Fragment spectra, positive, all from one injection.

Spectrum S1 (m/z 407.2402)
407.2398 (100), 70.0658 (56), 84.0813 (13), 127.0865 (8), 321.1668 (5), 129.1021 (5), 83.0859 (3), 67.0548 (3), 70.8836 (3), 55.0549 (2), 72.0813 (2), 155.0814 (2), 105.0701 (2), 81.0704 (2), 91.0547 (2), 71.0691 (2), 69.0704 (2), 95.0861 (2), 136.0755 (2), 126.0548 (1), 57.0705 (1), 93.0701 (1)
Small ions: 129.1021 C6H13N2O+, 127.0865 C6H11N2O+, 84.0813 C5H10N+, 83.0859 C6H11+, 67.0548 C5H7+. Formula: undetermined. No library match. Collision energy 27.5.

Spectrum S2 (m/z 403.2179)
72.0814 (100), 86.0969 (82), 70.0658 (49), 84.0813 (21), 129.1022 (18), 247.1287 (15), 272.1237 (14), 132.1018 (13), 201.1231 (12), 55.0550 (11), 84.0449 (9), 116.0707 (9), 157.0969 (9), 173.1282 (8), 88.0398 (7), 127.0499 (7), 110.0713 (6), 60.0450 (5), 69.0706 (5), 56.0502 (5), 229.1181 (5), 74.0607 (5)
C17H31N4O7+; most likely C17H30N4O7 as [M+H]+. No structure assigned. Collision energy 27.5.
Peaks:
- 55.0550 C4H7+
- 56.0502 C3H6N+
- 60.0450 C2H6NO+
- 69.0706 C5H9+
- 70.0658 C4H8N+
- 72.0814 C4H10N+
- 74.0607 C3H8NO+
- 84.0449 C4H6NO+
- 84.0813 C5H10N+
- 86.0969 C5H12N+
- 88.0398 C3H6NO2+
- 110.0713 C5H8N3+
- 116.0707 C5H10NO2+
- 127.0499 C5H7N2O2+
- 129.1022 C6H13N2O+
- 132.1018 C6H14NO2+
- 157.0969 C7H13N2O2+
- 173.1282 C8H17N2O2+
- 201.1231 C9H17N2O3+
- 229.1181 C10H17N2O4+
- 247.1287 C10H19N2O5+
- 272.1237 C11H18N3O5+

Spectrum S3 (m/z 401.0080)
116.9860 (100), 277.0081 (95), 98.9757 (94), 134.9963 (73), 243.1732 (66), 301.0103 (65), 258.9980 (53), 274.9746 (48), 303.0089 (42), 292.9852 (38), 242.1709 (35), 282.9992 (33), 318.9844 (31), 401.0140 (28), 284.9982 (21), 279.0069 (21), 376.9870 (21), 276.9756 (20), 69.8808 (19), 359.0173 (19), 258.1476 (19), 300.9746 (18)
Probably not a sample metabolite as such: calcium adduct ion, CaC13H15NO9S+. Collision energy 27.5.

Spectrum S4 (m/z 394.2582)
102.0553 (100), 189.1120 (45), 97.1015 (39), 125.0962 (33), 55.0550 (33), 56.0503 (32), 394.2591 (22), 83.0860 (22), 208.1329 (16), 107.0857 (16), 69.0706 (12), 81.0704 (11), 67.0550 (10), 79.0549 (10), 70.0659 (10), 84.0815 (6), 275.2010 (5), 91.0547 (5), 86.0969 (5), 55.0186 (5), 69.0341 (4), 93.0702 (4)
C22H36NO5+; most likely C22H35NO5 as [M+H]+. No structure assigned. Collision energy 27.5.
Peaks:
- 55.0186 C3H3O+
- 55.0550 C4H7+
- 56.0503 C3H6N+
- 67.0550 C5H7+
- 69.0341 C4H5O+
- 69.0706 C5H9+
- 70.0659 C4H8N+
- 79.0549 C6H7+
- 81.0704 C6H9+
- 83.0860 C6H11+
- 84.0815 C5H10N+
- 86.0969 C5H12N+
- 91.0547 C7H7+
- 93.0702 C7H9+
- 97.1015 C7H13+
- 102.0553 C4H8NO2+
- 107.0857 C8H11+
- 125.0962 C8H13O+
- 189.1120 C9H17O4+
- 208.1329 C12H18NO2+
- 275.2010 C18H27O2+
- 394.2591 precursor

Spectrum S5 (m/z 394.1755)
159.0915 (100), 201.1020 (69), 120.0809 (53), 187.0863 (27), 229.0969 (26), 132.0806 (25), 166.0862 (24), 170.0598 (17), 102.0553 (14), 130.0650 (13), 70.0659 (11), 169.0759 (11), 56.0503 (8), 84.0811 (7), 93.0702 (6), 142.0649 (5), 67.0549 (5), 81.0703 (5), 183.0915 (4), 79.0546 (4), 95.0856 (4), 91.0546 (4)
C22H24N3O4+; most likely C22H23N3O4 as [M+H]+. No structure assigned. Class: Carboxylic acids and derivatives. Collision energy 27.5.
Ranked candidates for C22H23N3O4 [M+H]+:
- CC(=O)NC(Cc1c[nH]c2ccccc12)C(=O)OCC(=O)N(C)c1ccccc1, p=0.06
- CC(=O)NC(Cc1c[nH]c2ccccc12)C(=O)OCC(=O)Nc1ccc(C)cc1, p=0.06
- CC(=O)NC(Cc1c[nH]c2ccccc12)C(=O)NC(Cc1ccccc1)C(=O)O (in silico), p=0.05
- CC(=O)NC(Cc1c[nH]c2ccccc12)C(=O)OCC(=O)Nc1ccccc1C, p=0.05
- not listed, p=0.78
Peaks:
- 56.0503 C3H6N+
- 67.0549 C5H7+
- 70.0659 C4H8N+
- 79.0546 C6H7+
- 81.0703 C6H9+
- 84.0811 C5H10N+
- 91.0546 C7H7+
- 93.0702 C7H9+
- 95.0856 C7H11+
- 102.0553 C4H8NO2+
- 120.0809 C8H10N+
- 130.0650 C9H8N+
- 132.0806 C9H10N+
- 142.0649 C10H8N+
- 159.0915 C10H11N2+
- 166.0862 C9H12NO2+
- 169.0759 C11H9N2+
- 170.0598 C11H8NO+
- 183.0915 C12H11N2+
- 187.0863 C11H11N2O+
- 201.1020 C12H13N2O+
- 229.0969 C13H13N2O2+

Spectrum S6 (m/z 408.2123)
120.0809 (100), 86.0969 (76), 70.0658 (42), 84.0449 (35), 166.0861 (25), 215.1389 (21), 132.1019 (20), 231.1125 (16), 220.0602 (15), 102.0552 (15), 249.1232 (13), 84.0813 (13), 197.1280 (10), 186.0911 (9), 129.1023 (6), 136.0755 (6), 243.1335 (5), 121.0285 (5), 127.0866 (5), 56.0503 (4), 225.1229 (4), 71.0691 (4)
[M+H]+ of C20H29N3O6; a weak lead is Glu-Ile-Phe, CCC(C)C(NC(=O)C(N)CCC(=O)O)C(=O)NC(Cc1ccccc1)C(=O)O or something close to it. Collision energy 27.5.
Ranked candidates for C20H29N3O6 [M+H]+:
- Glu-Phe-Ile, CCC(C)C(NC(=O)C(Cc1ccccc1)NC(=O)C(N)CCC(=O)O)C(=O)O, p=0.10
- Glu-Ile-Phe, CCC(C)C(NC(=O)C(N)CCC(=O)O)C(=O)NC(Cc1ccccc1)C(=O)O, p=0.07
- not listed, p=0.83
Peaks:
- 56.0503 C3H6N+
- 70.0658 C4H8N+
- 84.0449 C4H6NO+
- 84.0813 C5H10N+
- 86.0969 C5H12N+
- 102.0552 C4H8NO2+
- 120.0809 C8H10N+
- 121.0285 C7H5O2+
- 127.0866 C6H11N2O+
- 129.1023 C6H13N2O+
- 132.1019 C6H14NO2+
- 136.0755 C8H10NO+
- 166.0861 C9H12NO2+
- 186.0911 C12H12NO+
- 197.1280 C10H17N2O2+
- 215.1389 C10H19N2O3+
- 220.0602 C11H10NO4+
- 225.1229 C11H17N2O3+
- 231.1125 C13H15N2O2+
- 243.1335 C11H19N2O4+
- 249.1232 C13H17N2O3+

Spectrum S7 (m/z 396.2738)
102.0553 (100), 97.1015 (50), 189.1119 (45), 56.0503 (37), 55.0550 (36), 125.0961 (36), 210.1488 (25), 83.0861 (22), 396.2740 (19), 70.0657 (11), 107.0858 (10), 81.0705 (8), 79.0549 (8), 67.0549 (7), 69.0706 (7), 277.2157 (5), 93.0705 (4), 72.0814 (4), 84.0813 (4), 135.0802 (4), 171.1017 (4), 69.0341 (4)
C22H38NO5+; most likely C22H37NO5 as [M+H]+. No structure assigned. Collision energy 27.5.
Peaks:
- 55.0550 C4H7+
- 56.0503 C3H6N+
- 67.0549 C5H7+
- 69.0706 C5H9+
- 70.0657 C4H8N+
- 72.0814 C4H10N+
- 79.0549 C6H7+
- 81.0705 C6H9+
- 83.0861 C6H11+
- 93.0705 C7H9+
- 97.1015 C7H13+
- 102.0553 C4H8NO2+
- 107.0858 C8H11+
- 125.0961 C8H13O+
- 189.1119 C9H17O4+
- 210.1488 C12H20NO2+
- 277.2157 C18H29O2+
- 396.2740 precursor

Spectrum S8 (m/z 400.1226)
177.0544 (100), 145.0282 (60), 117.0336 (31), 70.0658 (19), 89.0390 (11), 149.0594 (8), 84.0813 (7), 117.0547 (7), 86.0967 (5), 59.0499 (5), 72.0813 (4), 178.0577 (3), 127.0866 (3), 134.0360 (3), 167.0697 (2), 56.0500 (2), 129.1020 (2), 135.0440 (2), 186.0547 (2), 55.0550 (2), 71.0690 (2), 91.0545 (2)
C17H22NO10+; most likely C17H18O10 as [M+NH4]+. No structure assigned. Collision energy 27.5.
Ranked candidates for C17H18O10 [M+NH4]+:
- COC(=O)C(O)C1OC(=O)C(O)C1OC(=O)C=Cc1ccc(O)c(OC)c1, p=0.12
- COC(=O)C(CC(=O)O)C(OC(=O)C=Cc1ccc(O)c(OC)c1)C(=O)O (in silico), p=0.04
- not listed, p=0.84
Peaks:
- 59.0499 C3H7O+
- 89.0390 C7H5+
- 117.0336 C8H5O+
- 117.0547 C5H9O3+
- 145.0282 C9H5O2+
- 149.0594 C9H9O2+
- 177.0544 C10H9O3+

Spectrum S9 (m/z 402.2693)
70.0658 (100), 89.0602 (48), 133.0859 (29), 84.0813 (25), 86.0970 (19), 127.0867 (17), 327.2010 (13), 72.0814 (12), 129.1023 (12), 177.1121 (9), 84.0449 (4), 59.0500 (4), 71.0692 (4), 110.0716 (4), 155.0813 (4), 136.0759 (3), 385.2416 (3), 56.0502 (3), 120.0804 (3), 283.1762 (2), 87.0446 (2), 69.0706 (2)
Small ions: 133.0859 C6H13O3+, 129.1023 C6H13N2O+, 127.0867 C6H11N2O+, 89.0602 C4H9O2+, 86.0970 C5H12N+, 84.0813 C5H10N+, 72.0814 C4H10N+. Formula: undetermined. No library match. Collision energy 27.5.

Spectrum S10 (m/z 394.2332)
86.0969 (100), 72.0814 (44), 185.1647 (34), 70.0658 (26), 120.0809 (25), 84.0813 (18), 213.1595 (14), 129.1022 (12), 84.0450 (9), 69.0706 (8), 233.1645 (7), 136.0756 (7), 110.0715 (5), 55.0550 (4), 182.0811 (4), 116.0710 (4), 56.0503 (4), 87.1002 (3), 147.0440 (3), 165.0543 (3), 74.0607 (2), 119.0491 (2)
C20H32N3O5+; most likely C20H31N3O5 as [M+H]+. No structure assigned. Class: Polypeptides. Collision energy 27.5.
Ranked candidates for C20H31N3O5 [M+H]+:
- Ile-Val-Tyr, CCC(C)C(N)C(=O)NC(C(=O)NC(Cc1ccc(O)cc1)C(=O)O)C(C)C, p=0.06
- Val-Ile-Tyr, CCC(C)C(NC(=O)C(N)C(C)C)C(=O)NC(Cc1ccc(O)cc1)C(=O)O, p=0.05
- not listed, p=0.89
Peaks:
- 55.0550 C4H7+
- 69.0706 C5H9+
- 70.0658 C4H8N+
- 72.0814 C4H10N+
- 84.0450 C4H6NO+
- 84.0813 C5H10N+
- 86.0969 C5H12N+
- 110.0715 C5H8N3+
- 120.0809 C8H10N+
- 129.1022 C6H13N2O+
- 136.0756 C8H10NO+
- 182.0811 C9H12NO3+
- 185.1647 C10H21N2O+
- 213.1595 C11H21N2O2+
- 233.1645 C14H21N2O+

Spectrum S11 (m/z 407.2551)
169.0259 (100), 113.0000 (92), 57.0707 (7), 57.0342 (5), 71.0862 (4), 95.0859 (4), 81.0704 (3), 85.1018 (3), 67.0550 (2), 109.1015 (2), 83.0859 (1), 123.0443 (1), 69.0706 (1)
C20H40O6P+; most likely C20H39O6P as [M+H]+. No structure assigned. Collision energy 27.5.
Ranked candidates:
- CCCCCCCCCCCCCCCC(=O)OCC1COP(=O)(OC)O1 as [M+H]+ (in silico), p=0.16
- CCCCCCCCCCCCCCCC(=O)OCC(O)COP(=O)(O)OC as [M+H-H2O]+, p=0.09
- not listed, p=0.75
Peaks:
- 57.0342 C3H5O+
- 57.0707 C4H9+
- 71.0862 C5H11+
- 113.0000 CH6O4P+
- 169.0259 C4H10O5P+

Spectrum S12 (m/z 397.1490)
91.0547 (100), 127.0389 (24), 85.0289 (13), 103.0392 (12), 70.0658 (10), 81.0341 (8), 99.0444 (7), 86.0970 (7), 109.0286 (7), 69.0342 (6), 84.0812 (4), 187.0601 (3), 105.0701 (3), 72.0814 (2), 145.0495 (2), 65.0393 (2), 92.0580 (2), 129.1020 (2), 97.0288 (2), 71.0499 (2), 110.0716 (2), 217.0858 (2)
The ion is C19H25O9+. Collision energy 27.5.
Ranked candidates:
- CC(O)(CC(=O)O)CC(=O)OCC1OC(OCc2ccccc2)C(O)C(O)C1O as [M+H-H2O]+, p=0.30
- CC(=O)OCC1OC(OCc2ccccc2)C(O)C(OC(C)=O)C1OC(C)=O as [M+H]+, p=0.12
- not listed, p=0.58
Peaks:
- 69.0342 C4H5O+
- 81.0341 C5H5O+
- 85.0289 C4H5O2+
- 91.0547 C7H7+
- 99.0444 C5H7O2+
- 103.0392 C4H7O3+
- 109.0286 C6H5O2+
- 127.0389 C6H7O3+

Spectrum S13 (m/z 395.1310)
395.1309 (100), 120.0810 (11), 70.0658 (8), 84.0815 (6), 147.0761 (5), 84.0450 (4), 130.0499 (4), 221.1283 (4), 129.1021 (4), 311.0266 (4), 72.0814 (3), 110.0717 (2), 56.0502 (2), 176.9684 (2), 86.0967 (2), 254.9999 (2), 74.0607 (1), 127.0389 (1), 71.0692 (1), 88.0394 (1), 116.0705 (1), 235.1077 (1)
Small ions: 147.0761 C5H11N2O3+, 130.0499 C5H8NO3+, 129.1021 C6H13N2O+, 127.0389 C6H7O3+, 120.0810 C8H10N+, 116.0705 C5H10NO2+, 110.0717 C5H8N3+, 88.0394 C3H6NO2+, 86.0967 C5H12N+, 84.0815 C5H10N+, 84.0450 C4H6NO+, 74.0607 C3H8NO+, 72.0814 C4H10N+. Formula: undetermined. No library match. Collision energy 27.5.

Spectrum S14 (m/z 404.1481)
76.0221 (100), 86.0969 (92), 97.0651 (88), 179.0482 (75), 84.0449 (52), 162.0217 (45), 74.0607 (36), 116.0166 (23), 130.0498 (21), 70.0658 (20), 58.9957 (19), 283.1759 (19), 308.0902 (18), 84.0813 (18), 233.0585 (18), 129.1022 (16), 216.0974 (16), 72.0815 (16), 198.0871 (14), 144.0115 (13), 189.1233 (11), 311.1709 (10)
C16H26N3O7S+; most likely C16H25N3O7S as [M+H]+. No structure assigned. Collision energy 27.5.
Peaks:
- 58.9957 C2H3S+
- 70.0658 C4H8N+
- 72.0815 C4H10N+
- 74.0607 C3H8NO+
- 76.0221 C2H6NS+
- 84.0449 C4H6NO+
- 84.0813 C5H10N+
- 86.0969 C5H12N+
- 97.0651 C6H9O+
- 116.0166 C4H6NOS+
- 129.1022 C6H13N2O+
- 130.0498 C5H8NO3+
- 144.0115 C5H6NO2S+
- 162.0217 C5H8NO3S+
- 179.0482 C5H11N2O3S+
- 189.1233 C8H17N2O3+
- 198.0871 C8H12N3O3+
- 216.0974 C8H14N3O4+
- 233.0585 C8H13N2O4S+

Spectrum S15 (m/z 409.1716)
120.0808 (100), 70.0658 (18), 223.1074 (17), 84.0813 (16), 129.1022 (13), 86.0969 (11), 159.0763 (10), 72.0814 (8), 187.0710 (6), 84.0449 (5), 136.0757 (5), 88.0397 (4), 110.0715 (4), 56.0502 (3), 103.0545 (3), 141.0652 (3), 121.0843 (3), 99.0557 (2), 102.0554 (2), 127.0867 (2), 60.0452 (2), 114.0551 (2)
C18H25N4O7+; most likely C18H24N4O7 as [M+H]+. No structure assigned. Collision energy 27.5.
Peaks:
- 70.0658 C4H8N+
- 72.0814 C4H10N+
- 84.0449 C4H6NO+
- 84.0813 C5H10N+
- 86.0969 C5H12N+
- 88.0397 C3H6NO2+
- 120.0808 C8H10N+
- 129.1022 C6H13N2O+
- 136.0757 C8H10NO+
- 159.0763 C6H11N2O3+
- 187.0710 C7H11N2O4+
- 223.1074 C11H15N2O3+

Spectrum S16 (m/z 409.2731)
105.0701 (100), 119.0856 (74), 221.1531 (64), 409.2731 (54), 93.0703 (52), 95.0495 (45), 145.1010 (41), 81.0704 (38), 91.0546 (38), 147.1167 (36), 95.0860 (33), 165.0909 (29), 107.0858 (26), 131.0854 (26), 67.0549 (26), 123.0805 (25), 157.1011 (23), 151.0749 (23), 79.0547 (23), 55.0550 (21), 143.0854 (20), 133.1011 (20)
C27H37O3+; most likely C27H36O3 as [M+H]+. No structure assigned. Collision energy 27.5.
Ranked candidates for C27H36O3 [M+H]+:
- Apo-10'-violaxanthal, CC(C=CC=O)=CC=CC=C(C)C=CC=C(C)C=CC12OC1(C)CC(O)CC2(C)C, p=0.23
- CC(C=CC=O)=CC=CC=C(C)C=CC=C(C)C1C=C2C(C)(C)CC(O)CC2(C)O1 (in silico), p=0.05
- CC(=O)CCCC(C)(C)C(=O)C=CC(C)=CC=CC(C)=CC=CC=C(C)C=CC=O, p=0.03
- not listed, p=0.69
Peaks:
- 55.0550 C4H7+
- 67.0549 C5H7+
- 79.0547 C6H7+
- 81.0704 C6H9+
- 91.0546 C7H7+
- 93.0703 C7H9+
- 95.0495 C6H7O+
- 95.0860 C7H11+
- 105.0701 C8H9+
- 107.0858 C8H11+
- 119.0856 C9H11+
- 123.0805 C8H11O+
- 131.0854 C10H11+
- 133.1011 C10H13+
- 143.0854 C11H11+
- 145.1010 C11H13+
- 147.1167 C11H15+
- 151.0749 C9H11O2+
- 157.1011 C12H13+
- 165.0909 C10H13O2+
- 221.1531 C14H21O2+
- 409.2731 precursor

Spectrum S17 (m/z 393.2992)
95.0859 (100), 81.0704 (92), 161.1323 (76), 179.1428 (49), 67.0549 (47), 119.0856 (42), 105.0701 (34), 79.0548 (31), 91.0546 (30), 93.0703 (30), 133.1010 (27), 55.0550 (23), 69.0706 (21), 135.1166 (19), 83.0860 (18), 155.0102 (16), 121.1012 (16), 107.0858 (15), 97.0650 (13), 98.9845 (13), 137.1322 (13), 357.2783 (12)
C22H42NaO4+; most likely C22H42O4 as [M+Na]+. No structure assigned. Collision energy 27.5.
Peaks:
- 55.0550 C4H7+
- 67.0549 C5H7+
- 69.0706 C5H9+
- 79.0548 C6H7+
- 81.0704 C6H9+
- 83.0860 C6H11+
- 91.0546 C7H7+
- 93.0703 C7H9+
- 95.0859 C7H11+
- 97.0650 C6H9O+
- 105.0701 C8H9+
- 107.0858 C8H11+
- 119.0856 C9H11+
- 121.1012 C9H13+
- 133.1010 C10H13+
- 135.1166 C10H15+
- 137.1322 C10H17+
- 161.1323 C12H17+
- 179.1428 C12H19O+

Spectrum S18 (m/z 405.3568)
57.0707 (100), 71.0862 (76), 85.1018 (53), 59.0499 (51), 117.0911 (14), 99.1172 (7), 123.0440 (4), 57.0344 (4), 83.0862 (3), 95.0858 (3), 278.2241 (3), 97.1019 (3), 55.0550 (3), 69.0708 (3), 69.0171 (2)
Best ion formula, uncertain: C23H49O5+. Collision energy 27.5.
Peaks:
- 57.0707 C4H9+
- 59.0499 C3H7O+
- 71.0862 C5H11+
- 85.1018 C6H13+
- 99.1172 C7H15+
- 117.0911 C6H13O2+

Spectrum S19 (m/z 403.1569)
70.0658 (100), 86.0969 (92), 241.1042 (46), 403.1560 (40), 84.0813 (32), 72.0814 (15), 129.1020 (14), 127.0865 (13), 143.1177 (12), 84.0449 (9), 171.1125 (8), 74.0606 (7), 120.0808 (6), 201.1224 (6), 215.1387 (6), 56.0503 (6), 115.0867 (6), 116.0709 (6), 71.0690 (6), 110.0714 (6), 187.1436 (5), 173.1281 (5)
Precursor loses C6H10O5 to 241.1042. Small ions: 143.1177 C7H15N2O+, 129.1020 C6H13N2O+, 127.0865 C6H11N2O+, 120.0808 C8H10N+, 116.0709 C5H10NO2+, 115.0867 C5H11N2O+, 110.0714 C5H8N3+, 86.0969 C5H12N+, 84.0813 C5H10N+, 84.0449 C4H6NO+, 74.0606 C3H8NO+, 72.0814 C4H10N+, 70.0658 C4H8N+. Candidate ion formulas, none certain: C14H23N6O8+ (94% of fragment height). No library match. Collision energy 27.5.

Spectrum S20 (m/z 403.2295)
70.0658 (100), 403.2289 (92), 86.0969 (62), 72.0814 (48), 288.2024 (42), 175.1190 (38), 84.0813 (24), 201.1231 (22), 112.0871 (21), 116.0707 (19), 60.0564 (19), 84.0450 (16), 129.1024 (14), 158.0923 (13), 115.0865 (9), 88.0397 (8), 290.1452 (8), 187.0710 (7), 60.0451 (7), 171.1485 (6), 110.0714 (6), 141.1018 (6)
[M+H]+ of C16H30N6O6; a weak lead is aspartylleucylarginine, CC(C)CC(NC(=O)C(N)CC(=O)O)C(=O)NC(CCCN=C(N)N)C(=O)O or something close to it. Class: Polypeptides. Collision energy 27.5.
Ranked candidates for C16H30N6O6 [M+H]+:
- aspartylleucylarginine, CC(C)CC(NC(=O)C(N)CC(=O)O)C(=O)NC(CCCN=C(N)N)C(=O)O, p=0.29
- Asp-Ile-Arg, CCC(C)C(NC(=O)C(N)CC(=O)O)C(=O)NC(CCCN=C(N)N)C(=O)O, p=0.10
- not listed, p=0.61
Peaks:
- 60.0451 C2H6NO+
- 70.0658 C4H8N+
- 72.0814 C4H10N+
- 84.0450 C4H6NO+
- 84.0813 C5H10N+
- 86.0969 C5H12N+
- 88.0397 C3H6NO2+
- 110.0714 C5H8N3+
- 112.0871 C5H10N3+
- 115.0865 C5H11N2O+
- 116.0707 C5H10NO2+
- 129.1024 C6H13N2O+
- 141.1018 C7H13N2O+
- 158.0923 C6H12N3O2+
- 175.1190 C6H15N4O2+
- 187.0710 C7H11N2O4+
- 201.1231 C9H17N2O3+
- 288.2024 C12H26N5O3+
- 290.1452 C10H20N5O5+
- 403.2289 precursor

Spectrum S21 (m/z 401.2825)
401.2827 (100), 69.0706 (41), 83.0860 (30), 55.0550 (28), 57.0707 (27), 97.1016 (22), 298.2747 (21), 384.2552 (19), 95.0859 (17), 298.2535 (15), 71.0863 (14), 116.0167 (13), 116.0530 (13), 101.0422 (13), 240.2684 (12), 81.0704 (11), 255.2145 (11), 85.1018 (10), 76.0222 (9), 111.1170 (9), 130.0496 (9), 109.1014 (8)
C21H41N2O3S+; most likely C21H40N2O3S as [M+H]+. No structure assigned. Collision energy 27.5.
Ranked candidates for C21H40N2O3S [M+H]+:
- CCCCCCCCCCCCCCCC1NC(C(=O)NCC(=O)O)CS1 (in silico), p=0.19
- not listed, p=0.81
Peaks:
- 55.0550 C4H7+
- 57.0707 C4H9+
- 69.0706 C5H9+
- 71.0863 C5H11+
- 76.0222 C2H6NS+
- 81.0704 C6H9+
- 83.0860 C6H11+
- 85.1018 C6H13+
- 95.0859 C7H11+
- 97.1016 C7H13+
- 101.0422 C5H9S+
- 109.1014 C8H13+
- 111.1170 C8H15+
- 116.0167 C4H6NOS+
- 116.0530 C5H10NS+
- 130.0496 C5H8NO3+
- 240.2684 C16H34N+
- 255.2145 C16H31S+
- 298.2535 C21H32N+
- 298.2747 C18H36NO2+
- 401.2827 precursor

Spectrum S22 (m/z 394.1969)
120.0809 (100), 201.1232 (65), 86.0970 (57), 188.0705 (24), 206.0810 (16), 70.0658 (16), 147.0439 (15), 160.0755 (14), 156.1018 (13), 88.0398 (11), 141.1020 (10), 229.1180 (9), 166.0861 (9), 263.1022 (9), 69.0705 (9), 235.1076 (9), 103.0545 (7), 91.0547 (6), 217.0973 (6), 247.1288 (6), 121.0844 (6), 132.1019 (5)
Small ions: 156.1018 C8H14NO2+, 141.1020 C7H13N2O+, 132.1019 C6H14NO2+, 120.0809 C8H10N+, 103.0545 C8H7+, 91.0547 C7H7+, 88.0398 C3H6NO2+, 86.0970 C5H12N+, 69.0705 C5H9+. Candidate ion formulas, none certain: C19H28N3O6+ (95% of fragment height). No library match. Collision energy 27.5.

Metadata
Source given for the study: Polygonatum cyrtonema
Mass spectrometer: Q Exactive
Title: Reference metabolome of Polygonatum cyrtonema, several tissues, redundant spectra removed
